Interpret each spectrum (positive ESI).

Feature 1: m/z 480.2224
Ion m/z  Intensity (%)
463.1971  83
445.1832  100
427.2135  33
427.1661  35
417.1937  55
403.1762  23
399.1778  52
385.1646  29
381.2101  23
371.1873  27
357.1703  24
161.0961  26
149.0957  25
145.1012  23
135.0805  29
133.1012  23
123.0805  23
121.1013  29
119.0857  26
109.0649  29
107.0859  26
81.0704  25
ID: Likely formula C24H30O9 ([M+NH4]+, ion C24H34NO9+). Elutes at 402 s.
Peak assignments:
  m/z 81.0704 C6H9+
  m/z 107.0859 C8H11+
  m/z 109.0649 C7H9O+
  m/z 119.0857 C9H11+
  m/z 357.1703 C21H25O5+
  m/z 385.1646 C22H25O6+ (C2H9NO3 lost)
  m/z 403.1762 C22H27O7+ (C2H7NO2 lost)
  m/z 463.1971 C24H31O9+ (NH3 lost)

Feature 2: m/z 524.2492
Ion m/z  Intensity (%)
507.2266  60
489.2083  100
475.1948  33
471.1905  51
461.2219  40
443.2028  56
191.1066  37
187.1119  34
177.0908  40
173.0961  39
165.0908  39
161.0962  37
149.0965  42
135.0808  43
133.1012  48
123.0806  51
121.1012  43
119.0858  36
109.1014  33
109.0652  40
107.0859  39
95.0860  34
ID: Likely formula C26H34O10 ([M+NH4]+, ion C26H38NO10+). Elutes at 439 s.
Peak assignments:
  m/z 95.0860 C7H11+
  m/z 107.0859 C8H11+
  m/z 109.0652 C7H9O+
  m/z 109.1014 C8H13+
  m/z 119.0858 C9H11+
  m/z 165.0908 C10H13O2+
  m/z 177.0908 C11H13O2+
  m/z 187.1119 C13H15O+
  m/z 191.1066 C12H15O2+

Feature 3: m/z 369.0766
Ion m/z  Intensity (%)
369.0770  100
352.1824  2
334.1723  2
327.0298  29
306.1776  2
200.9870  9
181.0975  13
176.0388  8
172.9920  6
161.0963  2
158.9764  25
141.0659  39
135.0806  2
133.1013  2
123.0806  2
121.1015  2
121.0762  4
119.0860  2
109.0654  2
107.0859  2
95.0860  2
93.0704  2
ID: Likely formula C17H18Cl2N2O3 ([M+H]+, ion C17H19Cl2N2O3+). Elutes at 459 s.
Peak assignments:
  m/z 93.0704 C7H9+
  m/z 95.0860 C7H11+
  m/z 107.0859 C8H11+
  m/z 109.0654 C7H9O+
  m/z 119.0860 C9H11+
  m/z 121.0762 C7H9N2+
  m/z 141.0659 C6H9N2O2+
  m/z 158.9764 C7H5Cl2+
  m/z 172.9920 C8H7Cl2+
  m/z 176.0388 C11H9Cl+•
  m/z 181.0975 C9H13N2O2+
  m/z 200.9870 C9H7Cl2O+
  m/z 327.0298 C14H13Cl2N2O3+ (C3H6 lost)
  m/z 369.0770 precursor

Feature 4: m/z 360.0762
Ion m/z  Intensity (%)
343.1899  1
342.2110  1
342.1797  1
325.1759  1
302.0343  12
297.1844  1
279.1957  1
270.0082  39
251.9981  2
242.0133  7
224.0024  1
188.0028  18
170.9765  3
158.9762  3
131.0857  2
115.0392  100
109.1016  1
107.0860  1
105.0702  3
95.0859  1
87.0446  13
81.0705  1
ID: Tentative composition C16H20Cl2NO4+. Elutes at 568 s.
Peak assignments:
  m/z 87.0446 C4H7O2+
  m/z 115.0392 C5H7O3+
  m/z 188.0028 C8H8Cl2N+
  m/z 242.0133 C11H10Cl2NO+
  m/z 270.0082 C12H10Cl2NO2+ (C4H10O2 lost)
  m/z 302.0343 C13H14Cl2NO3+ (C3H6O lost)

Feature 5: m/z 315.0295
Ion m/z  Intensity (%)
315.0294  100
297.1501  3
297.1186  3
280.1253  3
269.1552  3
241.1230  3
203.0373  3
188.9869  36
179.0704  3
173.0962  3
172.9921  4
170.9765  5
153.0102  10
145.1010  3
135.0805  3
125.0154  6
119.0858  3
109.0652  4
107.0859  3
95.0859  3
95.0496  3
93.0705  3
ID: Tentative composition C13H13Cl2N2O3+. Elutes at 345 s.
Peak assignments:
  m/z 93.0705 C7H9+
  m/z 95.0496 C6H7O+
  m/z 95.0859 C7H11+
  m/z 107.0859 C8H11+
  m/z 109.0652 C7H9O+
  m/z 119.0858 C9H11+
  m/z 125.0154 C7H6Cl+
  m/z 153.0102 C8H6ClO+
  m/z 170.9765 C8H5Cl2+
  m/z 172.9921 C8H7Cl2+
  m/z 179.0704 C10H11O3+
  m/z 188.9869 C8H7Cl2O+
  m/z 203.0373 C11H8ClN2+
  m/z 315.0294 precursor
Ranked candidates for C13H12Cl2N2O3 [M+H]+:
  Cc1cc(NC(=O)C(C)Oc2cc(Cl)ccc2Cl)no1 (0.07)
  COc1cc(Cl)c(CC(=O)Nc2cc(C)on2)cc1Cl (0.06)
  something else (0.87)

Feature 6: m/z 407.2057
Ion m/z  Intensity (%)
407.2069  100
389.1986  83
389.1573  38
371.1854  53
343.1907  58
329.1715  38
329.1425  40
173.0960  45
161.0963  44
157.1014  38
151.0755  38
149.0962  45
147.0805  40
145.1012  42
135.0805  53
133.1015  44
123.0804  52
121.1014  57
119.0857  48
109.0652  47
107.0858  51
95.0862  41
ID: Tentative composition C22H31O7+. Elutes at 436 s.
Peak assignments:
  m/z 95.0862 C7H11+
  m/z 107.0858 C8H11+
  m/z 109.0652 C7H9O+
  m/z 119.0857 C9H11+
  m/z 147.0805 C10H11O+
  m/z 151.0755 C9H11O2+
  m/z 343.1907 C21H27O4+ (CH2O2 + H2O lost)
  m/z 371.1854 C22H27O5+ (2 H2O lost)
  m/z 407.2069 precursor

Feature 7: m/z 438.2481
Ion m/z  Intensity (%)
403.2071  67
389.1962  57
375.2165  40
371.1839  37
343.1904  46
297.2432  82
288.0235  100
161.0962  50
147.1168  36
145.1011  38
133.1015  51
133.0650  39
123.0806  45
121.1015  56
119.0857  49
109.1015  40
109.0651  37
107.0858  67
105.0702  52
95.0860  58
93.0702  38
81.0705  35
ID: Likely formula C23H32O7 ([M+NH4]+, ion C23H36NO7+). Elutes at 567 s.
Peak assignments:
  m/z 81.0705 C6H9+
  m/z 93.0702 C7H9+
  m/z 95.0860 C7H11+
  m/z 105.0702 C8H9+
  m/z 107.0858 C8H11+
  m/z 109.0651 C7H9O+
  m/z 109.1015 C8H13+
  m/z 119.0857 C9H11+
  m/z 133.0650 C9H9O+
  m/z 147.1168 C11H15+
  m/z 297.2432 C18H33O3+
  m/z 343.1904 C21H27O4+ (C2H9NO3 lost)
  m/z 375.2165 C22H31O5+ (CH5NO2 lost)
  m/z 389.1962 C22H29O6+ (CH7NO lost)

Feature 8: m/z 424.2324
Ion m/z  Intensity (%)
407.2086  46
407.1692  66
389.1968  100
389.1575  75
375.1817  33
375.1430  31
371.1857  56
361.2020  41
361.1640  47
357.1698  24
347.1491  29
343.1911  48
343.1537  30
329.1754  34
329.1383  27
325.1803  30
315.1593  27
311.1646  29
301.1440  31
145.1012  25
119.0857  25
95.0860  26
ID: Likely formula C22H30O7 ([M+NH4]+, ion C22H34NO7+). Elutes at 451 s.
Peak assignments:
  m/z 95.0860 C7H11+
  m/z 119.0857 C9H11+
  m/z 311.1646 C20H23O3+
  m/z 315.1593 C19H23O4+
  m/z 325.1803 C21H25O3+ (CH9NO4 lost)
  m/z 329.1383 C19H21O5+ (C3H13NO2 lost)
  m/z 329.1754 C20H25O4+ (C2H9NO3 lost)
  m/z 343.1537 C20H23O5+ (C2H11NO2 lost)
  m/z 343.1911 C21H27O4+ (CH7NO3 lost)
  m/z 347.1491 C19H23O6+ (C3H11NO lost)
  m/z 357.1698 C21H25O5+ (CH9NO2 lost)
  m/z 361.1640 C20H25O6+ (C2H9NO lost)
  m/z 361.2020 C21H29O5+ (CH5NO2 lost)
  m/z 371.1857 C22H27O5+ (2 H2O + NH3 lost)
  m/z 389.1968 C22H29O6+ (H2O + NH3 lost)

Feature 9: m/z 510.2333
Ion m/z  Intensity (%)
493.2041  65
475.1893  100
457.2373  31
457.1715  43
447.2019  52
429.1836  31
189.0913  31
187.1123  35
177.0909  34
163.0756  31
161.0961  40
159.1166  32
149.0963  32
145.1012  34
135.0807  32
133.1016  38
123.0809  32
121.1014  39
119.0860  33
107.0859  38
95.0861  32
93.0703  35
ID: Likely formula C25H32O10 ([M+NH4]+, ion C25H36NO10+). Elutes at 420 s.
Peak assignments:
  m/z 93.0703 C7H9+
  m/z 95.0861 C7H11+
  m/z 107.0859 C8H11+
  m/z 119.0860 C9H11+
  m/z 163.0756 C10H11O2+
  m/z 177.0909 C11H13O2+
  m/z 187.1123 C13H15O+
  m/z 189.0913 C12H13O2+
  m/z 447.2019 C24H31O8+ (CH5NO2 lost)

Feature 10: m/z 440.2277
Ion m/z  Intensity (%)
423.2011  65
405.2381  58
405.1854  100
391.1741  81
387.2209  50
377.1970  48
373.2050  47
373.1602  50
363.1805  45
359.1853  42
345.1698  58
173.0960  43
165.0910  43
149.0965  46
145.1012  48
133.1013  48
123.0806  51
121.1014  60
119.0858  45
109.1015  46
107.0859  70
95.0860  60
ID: Likely formula C22H30O8 ([M+NH4]+, ion C22H34NO8+). Elutes at 510 s.
Peak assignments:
  m/z 95.0860 C7H11+
  m/z 107.0859 C8H11+
  m/z 109.1015 C8H13+
  m/z 119.0858 C9H11+
  m/z 165.0910 C10H13O2+
  m/z 345.1698 C20H25O5+ (C2H9NO3 lost)
  m/z 359.1853 C21H27O5+ (CH7NO3 lost)
  m/z 363.1805 C20H27O6+ (C2H7NO2 lost)
  m/z 377.1970 C21H29O6+ (CH5NO2 lost)
  m/z 391.1741 C21H27O7+ (CH7NO lost)
  m/z 423.2011 C22H31O8+ (NH3 lost)

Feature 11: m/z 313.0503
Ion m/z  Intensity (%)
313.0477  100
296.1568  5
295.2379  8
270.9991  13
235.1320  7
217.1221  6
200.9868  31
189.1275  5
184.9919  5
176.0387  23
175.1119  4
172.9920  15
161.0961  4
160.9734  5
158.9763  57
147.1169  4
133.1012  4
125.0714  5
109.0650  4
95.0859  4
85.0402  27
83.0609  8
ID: Low-mass fragments fit 125.0714 C6H9N2O+, 109.0650 C7H9O+, 95.0859 C7H11+. Elutes at 440 s.

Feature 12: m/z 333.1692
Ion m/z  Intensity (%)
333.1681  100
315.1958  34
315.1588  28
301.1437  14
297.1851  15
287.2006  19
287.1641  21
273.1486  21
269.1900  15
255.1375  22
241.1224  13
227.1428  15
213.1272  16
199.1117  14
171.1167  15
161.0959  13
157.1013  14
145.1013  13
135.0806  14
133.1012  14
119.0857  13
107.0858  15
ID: Ion formula C19H25O5+; adduct and structure open. Elutes at 500 s.
Peak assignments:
  m/z 107.0858 C8H11+
  m/z 119.0857 C9H11+
  m/z 171.1167 C13H15+
  m/z 199.1117 C14H15O+
  m/z 213.1272 C15H17O+
  m/z 227.1428 C16H19O+
  m/z 241.1224 C16H17O2+ (C3H8O3 lost)
  m/z 255.1375 C17H19O2+ (C2H6O3 lost)
  m/z 273.1486 C17H21O3+ (C2H4O2 lost)
  m/z 287.1641 C18H23O3+ (CH2O2 lost)
  m/z 301.1437 C18H21O4+ (CH4O lost)
  m/z 315.1588 C19H23O4+ (H2O lost)
  m/z 333.1681 precursor

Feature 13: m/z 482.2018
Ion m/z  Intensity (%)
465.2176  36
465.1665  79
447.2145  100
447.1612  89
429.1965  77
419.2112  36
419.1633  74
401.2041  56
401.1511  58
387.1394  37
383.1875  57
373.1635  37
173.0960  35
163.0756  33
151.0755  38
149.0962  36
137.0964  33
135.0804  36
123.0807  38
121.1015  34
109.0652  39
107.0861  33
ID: Tentative composition C23H32NO10+. Elutes at 376 s.

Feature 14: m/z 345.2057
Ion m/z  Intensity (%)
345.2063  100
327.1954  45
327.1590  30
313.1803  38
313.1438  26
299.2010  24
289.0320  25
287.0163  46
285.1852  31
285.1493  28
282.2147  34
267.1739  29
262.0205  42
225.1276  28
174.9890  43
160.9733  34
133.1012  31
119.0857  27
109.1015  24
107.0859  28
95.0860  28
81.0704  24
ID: Tentative composition C21H29O4+. Elutes at 579 s.
Peak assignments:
  m/z 81.0704 C6H9+
  m/z 95.0860 C7H11+
  m/z 107.0859 C8H11+
  m/z 109.1015 C8H13+
  m/z 119.0857 C9H11+
  m/z 225.1276 C16H17O+
  m/z 267.1739 C19H23O+ (C2H6O3 lost)
  m/z 285.1493 C18H21O3+ (C3H8O lost)
  m/z 285.1852 C19H25O2+ (C2H4O2 lost)
  m/z 299.2010 C20H27O2+ (CH2O2 lost)
  m/z 313.1803 C20H25O3+ (CH4O lost)
  m/z 327.1954 C21H27O3+ (H2O lost)
  m/z 345.2063 precursor

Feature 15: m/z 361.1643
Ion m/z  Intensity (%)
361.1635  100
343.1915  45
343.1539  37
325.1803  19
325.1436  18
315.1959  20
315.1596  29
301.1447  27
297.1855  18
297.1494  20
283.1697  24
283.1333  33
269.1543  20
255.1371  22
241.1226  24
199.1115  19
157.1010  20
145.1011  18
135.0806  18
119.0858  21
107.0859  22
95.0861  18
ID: Ion formula C20H25O6+; adduct and structure open. Elutes at 465 s.
Peak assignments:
  m/z 95.0861 C7H11+
  m/z 107.0859 C8H11+
  m/z 119.0858 C9H11+
  m/z 199.1115 C14H15O+
  m/z 241.1226 C16H17O2+
  m/z 255.1371 C17H19O2+
  m/z 269.1543 C18H21O2+ (C2H4O4 lost)
  m/z 283.1333 C18H19O3+ (C2H6O3 lost)
  m/z 283.1697 C19H23O2+ (CH2O4 lost)
  m/z 297.1494 C19H21O3+ (CH2O2 + H2O lost)
  m/z 315.1596 C19H23O4+ (CH2O2 lost)
  m/z 325.1436 C20H21O4+ (2 H2O lost)
  m/z 343.1539 C20H23O5+ (H2O lost)
  m/z 361.1635 precursor

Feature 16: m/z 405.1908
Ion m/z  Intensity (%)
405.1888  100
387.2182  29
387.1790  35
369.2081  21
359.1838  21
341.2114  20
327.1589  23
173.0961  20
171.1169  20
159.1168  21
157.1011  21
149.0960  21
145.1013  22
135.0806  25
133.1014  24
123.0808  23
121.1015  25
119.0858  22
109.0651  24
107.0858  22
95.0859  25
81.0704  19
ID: Ion formula C22H29O7+; adduct and structure open. Elutes at 478 s.
Peak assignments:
  m/z 81.0704 C6H9+
  m/z 95.0859 C7H11+
  m/z 107.0858 C8H11+
  m/z 109.0651 C7H9O+
  m/z 119.0858 C9H11+
  m/z 171.1169 C13H15+
  m/z 327.1589 C20H23O4+ (C2H6O3 lost)
  m/z 405.1888 precursor

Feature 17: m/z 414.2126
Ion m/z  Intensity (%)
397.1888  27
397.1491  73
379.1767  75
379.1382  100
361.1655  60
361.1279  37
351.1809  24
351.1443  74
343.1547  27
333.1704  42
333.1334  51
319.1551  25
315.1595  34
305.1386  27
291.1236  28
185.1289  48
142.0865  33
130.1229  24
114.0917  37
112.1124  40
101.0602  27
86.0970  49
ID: Neutral losses: H2O + NH3 to 379.1767. Low-mass fragments fit 142.0865 C7H12NO2+, 130.1229 C7H16NO+, 114.0917 C6H12NO+, 112.1124 C7H14N+, 101.0602 C5H9O2+. Elutes at 334 s.

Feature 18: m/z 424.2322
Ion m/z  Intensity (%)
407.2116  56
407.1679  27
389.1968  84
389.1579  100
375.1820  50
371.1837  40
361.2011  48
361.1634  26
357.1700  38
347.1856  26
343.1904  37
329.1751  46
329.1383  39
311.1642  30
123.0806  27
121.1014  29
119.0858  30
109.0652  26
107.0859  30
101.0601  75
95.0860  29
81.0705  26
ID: Likely formula C22H30O7 ([M+NH4]+, ion C22H34NO7+). Elutes at 501 s.
Peak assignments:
  m/z 81.0705 C6H9+
  m/z 95.0860 C7H11+
  m/z 101.0601 C5H9O2+
  m/z 107.0859 C8H11+
  m/z 109.0652 C7H9O+
  m/z 119.0858 C9H11+
  m/z 311.1642 C20H23O3+
  m/z 329.1383 C19H21O5+ (C3H13NO2 lost)
  m/z 329.1751 C20H25O4+ (C2H9NO3 lost)
  m/z 343.1904 C21H27O4+ (CH7NO3 lost)
  m/z 347.1856 C20H27O5+ (C2H7NO2 lost)
  m/z 357.1700 C21H25O5+ (CH9NO2 lost)
  m/z 361.2011 C21H29O5+ (CH5NO2 lost)
  m/z 389.1968 C22H29O6+ (H2O + NH3 lost)

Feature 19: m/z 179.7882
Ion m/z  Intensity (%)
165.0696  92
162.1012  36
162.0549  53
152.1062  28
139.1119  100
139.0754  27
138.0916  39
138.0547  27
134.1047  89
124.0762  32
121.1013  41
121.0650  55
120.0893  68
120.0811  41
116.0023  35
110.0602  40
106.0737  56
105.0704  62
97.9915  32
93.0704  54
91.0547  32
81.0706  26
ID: Unknown. Elutes at 435 s.

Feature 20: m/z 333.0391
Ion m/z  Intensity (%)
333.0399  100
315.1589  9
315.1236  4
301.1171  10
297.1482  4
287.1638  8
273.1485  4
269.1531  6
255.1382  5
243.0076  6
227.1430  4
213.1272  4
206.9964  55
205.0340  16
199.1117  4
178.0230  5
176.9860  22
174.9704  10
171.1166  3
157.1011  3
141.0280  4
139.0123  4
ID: No annotation. Elutes at 391 s.

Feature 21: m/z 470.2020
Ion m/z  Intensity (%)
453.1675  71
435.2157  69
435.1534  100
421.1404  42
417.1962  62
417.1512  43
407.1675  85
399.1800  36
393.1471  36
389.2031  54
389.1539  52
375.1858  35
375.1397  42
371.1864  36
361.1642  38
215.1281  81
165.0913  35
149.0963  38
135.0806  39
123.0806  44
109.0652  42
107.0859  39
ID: Tentative composition C22H32NO10+. Elutes at 392 s.
Peak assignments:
  m/z 107.0859 C8H11+
  m/z 109.0652 C7H9O+
  m/z 165.0913 C10H13O2+
  m/z 215.1281 C11H19O4+
  m/z 361.1642 C20H25O6+

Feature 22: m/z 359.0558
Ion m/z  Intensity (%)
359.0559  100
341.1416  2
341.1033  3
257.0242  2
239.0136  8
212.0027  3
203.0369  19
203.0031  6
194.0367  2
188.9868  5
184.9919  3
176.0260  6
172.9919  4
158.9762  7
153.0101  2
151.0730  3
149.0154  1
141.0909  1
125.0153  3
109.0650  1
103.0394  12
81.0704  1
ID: Likely formula C15H16Cl2N2O4 ([M+H]+, ion C15H17Cl2N2O4+). Elutes at 354 s.
Peak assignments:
  m/z 81.0704 C6H9+
  m/z 103.0394 C4H7O3+
  m/z 109.0650 C7H9O+
  m/z 125.0153 C7H6Cl+
  m/z 141.0909 C8H13O2+
  m/z 149.0154 C9H6Cl+
  m/z 153.0101 C8H6ClO+
  m/z 158.9762 C7H5Cl2+
  m/z 172.9919 C8H7Cl2+
  m/z 176.0260 C10H7ClN+
  m/z 184.9919 C9H7Cl2+
  m/z 188.9868 C8H7Cl2O+
  m/z 194.0367 C10H9ClNO+
  m/z 203.0031 C9H9Cl2O+
  m/z 203.0369 C11H8ClN2+
  m/z 212.0027 C10H8Cl2N+
  m/z 239.0136 C11H9Cl2N2+
  m/z 257.0242 C11H11Cl2N2O+
  m/z 359.0559 precursor

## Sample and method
Source given for the study: environmental samples
MS platform: Q Exactive
Preparation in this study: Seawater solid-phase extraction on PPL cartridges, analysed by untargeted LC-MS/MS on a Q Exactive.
Extract: PPL solid-phase extraction
Material: coastal sea water DOM
Data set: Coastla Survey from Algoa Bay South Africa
